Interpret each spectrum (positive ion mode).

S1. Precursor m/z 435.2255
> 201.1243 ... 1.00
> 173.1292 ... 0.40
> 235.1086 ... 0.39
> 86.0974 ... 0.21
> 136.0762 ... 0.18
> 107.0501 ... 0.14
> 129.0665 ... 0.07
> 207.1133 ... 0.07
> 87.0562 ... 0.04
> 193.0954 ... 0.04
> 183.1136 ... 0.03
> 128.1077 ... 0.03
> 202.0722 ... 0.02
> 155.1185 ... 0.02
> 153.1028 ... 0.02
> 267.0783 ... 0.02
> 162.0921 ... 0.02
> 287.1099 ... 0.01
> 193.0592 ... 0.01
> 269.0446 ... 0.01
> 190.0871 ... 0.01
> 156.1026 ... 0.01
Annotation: Best ion formula, uncertain: C21H31N4O6+. Confidence 0.68. RT = 74 s.
Structure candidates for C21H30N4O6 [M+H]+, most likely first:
C=C(NC(=O)C(NC(=O)C(N)C(C)O)C(C)C)C(=O)NC(Cc1ccccc1)C(=O)O (in silico): 0.08
Cyclic-(Tyr-Ala-Leu-Ser), CC(C)CC1NC(=O)C(C)NC(=O)C(Cc2ccc(O)cc2)NC(=O)C(CO)NC1=O: 0.04
other: 0.88

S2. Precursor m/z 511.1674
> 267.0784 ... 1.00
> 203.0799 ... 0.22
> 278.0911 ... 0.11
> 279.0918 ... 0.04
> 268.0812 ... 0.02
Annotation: Best ion formula, uncertain: C20H32N4NaO6S2+. Class: Carboxylic acids and derivatives. Confidence 0.88. RT = 74 s

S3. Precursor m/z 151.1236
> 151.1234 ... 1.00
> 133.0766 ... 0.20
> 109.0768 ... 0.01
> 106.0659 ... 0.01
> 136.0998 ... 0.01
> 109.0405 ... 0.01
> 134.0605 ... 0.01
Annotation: Ion C9H15N2+, likely [M+H]+ of C9H14N2; structure open. RT = 74 s

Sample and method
Listed for the study as a whole: Epicoccum, Bacillus
Instrument: Q Exactive
Preparation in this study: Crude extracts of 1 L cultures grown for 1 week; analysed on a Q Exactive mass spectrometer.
Run details: time: 1 week; material: crude extract of culture
Data set: Florida Citrus Strains crude extracts - 02212020
MassIVE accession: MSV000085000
